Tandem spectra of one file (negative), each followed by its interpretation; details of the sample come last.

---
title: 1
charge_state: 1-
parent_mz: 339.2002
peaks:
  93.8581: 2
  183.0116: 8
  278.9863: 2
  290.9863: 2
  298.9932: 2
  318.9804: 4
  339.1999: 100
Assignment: Likely formula C19H32O3S ([M-H]-, ion C19H31O3S-). Eluted at 3.7 min.

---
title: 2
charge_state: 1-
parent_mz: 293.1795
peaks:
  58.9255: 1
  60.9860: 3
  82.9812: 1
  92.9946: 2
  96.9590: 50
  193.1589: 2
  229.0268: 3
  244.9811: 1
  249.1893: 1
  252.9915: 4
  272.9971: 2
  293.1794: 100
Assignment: Likely formula C14H30O4S ([M-H]-, ion C14H29O4S-). Eluted at 3.2 min.

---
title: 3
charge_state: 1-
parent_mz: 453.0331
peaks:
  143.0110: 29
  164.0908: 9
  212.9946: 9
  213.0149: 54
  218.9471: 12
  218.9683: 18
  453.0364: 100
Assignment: No confident match or formula. Eluted at 2.9 min.

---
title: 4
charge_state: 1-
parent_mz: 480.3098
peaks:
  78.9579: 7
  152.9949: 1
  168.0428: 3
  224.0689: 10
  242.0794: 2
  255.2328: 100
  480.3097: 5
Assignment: Ion formula C23H47NO7P-; adduct and structure open. Eluted at 3.5 min.

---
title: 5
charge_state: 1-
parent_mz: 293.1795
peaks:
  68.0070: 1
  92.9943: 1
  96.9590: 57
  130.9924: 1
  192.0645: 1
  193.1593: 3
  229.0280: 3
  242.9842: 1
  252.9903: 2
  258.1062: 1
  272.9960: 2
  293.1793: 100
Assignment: Likely formula C14H30O4S ([M-H]-, ion C14H29O4S-). Eluted at 3.5 min.

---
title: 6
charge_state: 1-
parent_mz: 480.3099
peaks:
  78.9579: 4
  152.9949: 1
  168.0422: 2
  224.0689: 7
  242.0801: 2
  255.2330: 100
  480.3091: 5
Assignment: Likely formula C23H48NO7P ([M-H]-, ion C23H47NO7P-). Likely class: Glycerophospholipids. Eluted at 3.1 min.
Fragment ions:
  m/z 255.2330 C16H31O2-
  m/z 480.3091 C23H47NO7P- precursor
Structure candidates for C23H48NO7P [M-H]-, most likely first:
  CCCCCCCCCCCCCCCC(=O)OCC(O)COP(=O)(O)OCCN(C)C 0.30
  not listed 0.70

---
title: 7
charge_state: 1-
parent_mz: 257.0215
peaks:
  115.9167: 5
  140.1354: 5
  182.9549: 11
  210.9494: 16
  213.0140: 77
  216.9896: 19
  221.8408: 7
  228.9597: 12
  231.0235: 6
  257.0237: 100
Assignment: Reads as nickel adduct ion (NiC6H16N2O3Cl-). Eluted at 4.0 min.

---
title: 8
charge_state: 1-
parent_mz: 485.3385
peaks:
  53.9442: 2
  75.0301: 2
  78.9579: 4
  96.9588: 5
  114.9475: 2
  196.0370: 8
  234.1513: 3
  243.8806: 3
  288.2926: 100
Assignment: Ranked ion formulas (unconfirmed): C29H45N2O4- 0.41. Eluted at 3.4 min.

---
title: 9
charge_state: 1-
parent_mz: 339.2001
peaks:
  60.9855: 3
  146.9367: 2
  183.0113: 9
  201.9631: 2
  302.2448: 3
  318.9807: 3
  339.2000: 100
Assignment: Tentative composition C19H31O3S-. A better scan would help confirm this. Eluted at 3.1 min.

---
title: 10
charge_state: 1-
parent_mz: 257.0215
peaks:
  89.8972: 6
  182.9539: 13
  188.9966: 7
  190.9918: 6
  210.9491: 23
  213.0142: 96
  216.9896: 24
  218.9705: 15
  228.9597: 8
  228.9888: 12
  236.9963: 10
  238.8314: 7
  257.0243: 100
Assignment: Reads as nickel adduct ion (NiC6H16N2O3Cl-). Eluted at 3.4 min.

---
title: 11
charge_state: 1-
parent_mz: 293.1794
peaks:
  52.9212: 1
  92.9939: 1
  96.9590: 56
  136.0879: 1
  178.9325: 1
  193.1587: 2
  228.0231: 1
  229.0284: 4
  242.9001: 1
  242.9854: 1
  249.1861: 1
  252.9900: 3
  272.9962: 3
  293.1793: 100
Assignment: Likely formula C14H30O4S ([M-H]-, ion C14H29O4S-). Eluted at 3.9 min.

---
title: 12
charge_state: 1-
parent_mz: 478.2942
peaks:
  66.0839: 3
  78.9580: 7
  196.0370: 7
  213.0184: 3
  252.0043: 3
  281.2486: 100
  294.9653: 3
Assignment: A weak lead: LPE 18:1, C23H46NO7P, [M-H]-. Eluted at 3.5 min.
Fragment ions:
  m/z 281.2486 C18H33O2-

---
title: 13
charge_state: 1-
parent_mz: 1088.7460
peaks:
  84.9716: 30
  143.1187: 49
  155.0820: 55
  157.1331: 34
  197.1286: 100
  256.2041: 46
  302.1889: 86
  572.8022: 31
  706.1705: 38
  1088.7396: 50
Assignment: Tentative composition C55H98N11O11-. Eluted at 3.0 min.
Fragment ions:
  m/z 143.1187 C7H15N2O-
  m/z 155.0820 C5H9N5O-•
  m/z 256.2041 C13H26N3O2-
  m/z 302.1889 C17H24N3O2-
  m/z 1088.7396 C55H98N11O11- precursor
Structure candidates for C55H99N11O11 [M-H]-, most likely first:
  CCC1NC(=O)CN(C)C(=O)C(C(C)C)N(C)C(=O)C(CC(C)C)N(C)C(=O)C(CC(C)C)N(C)C(=O)C(C)NC(=O)C(C)NC(=O)C(CC(C)C)N(C)C(=O)C(C(C)C)NC(=O)C(CC(C)C)N(C)C(=O)CN(C)C1=O 0.39
  not listed 0.61

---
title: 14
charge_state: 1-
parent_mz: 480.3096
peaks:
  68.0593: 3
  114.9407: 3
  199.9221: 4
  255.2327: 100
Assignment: Tentative composition C23H47NO7P-. Eluted at 2.9 min.

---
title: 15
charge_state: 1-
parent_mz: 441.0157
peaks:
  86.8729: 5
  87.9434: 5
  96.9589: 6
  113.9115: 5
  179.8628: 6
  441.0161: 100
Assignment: Likely inorganic or metal-containing ion. Eluted at 3.0 min.

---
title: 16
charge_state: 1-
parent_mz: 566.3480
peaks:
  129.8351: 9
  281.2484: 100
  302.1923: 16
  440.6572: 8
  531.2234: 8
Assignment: Tentative composition C27H53NO9P-. Eluted at 3.0 min.

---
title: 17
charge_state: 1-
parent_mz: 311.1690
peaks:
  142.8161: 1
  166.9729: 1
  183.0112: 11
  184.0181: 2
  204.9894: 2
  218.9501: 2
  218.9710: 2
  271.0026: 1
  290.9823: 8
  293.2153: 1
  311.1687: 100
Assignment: Likely formula C17H28O3S ([M-H]-, ion C17H27O3S-). Eluted at 3.4 min.

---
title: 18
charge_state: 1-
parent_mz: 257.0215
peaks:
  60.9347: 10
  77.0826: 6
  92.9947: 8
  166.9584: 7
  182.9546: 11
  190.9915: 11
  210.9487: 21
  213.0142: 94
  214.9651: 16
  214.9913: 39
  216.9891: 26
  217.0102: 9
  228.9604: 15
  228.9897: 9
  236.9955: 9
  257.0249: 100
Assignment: Reads as nickel adduct ion (NiC6H16N2O3Cl-). Eluted at 3.6 min.

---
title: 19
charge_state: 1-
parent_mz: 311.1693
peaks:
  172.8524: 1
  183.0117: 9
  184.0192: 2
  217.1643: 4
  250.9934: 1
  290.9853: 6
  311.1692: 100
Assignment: Likely formula C17H28O3S ([M-H]-, ion C17H27O3S-). Eluted at 3.8 min.

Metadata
Organism or sample type: Mus musculus
Mass spectrometer: Thermo Q Exactive HF-X Orbitrap
Material: liver
Extract: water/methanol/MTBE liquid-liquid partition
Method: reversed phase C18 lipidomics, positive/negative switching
Strain: C57BL/6J
Genotype: p53 K316P mutant
Run details: chromatography: Reversed phase; Acquity BEH C18 (100 x 2.1mm, 1.7um)
Dataset: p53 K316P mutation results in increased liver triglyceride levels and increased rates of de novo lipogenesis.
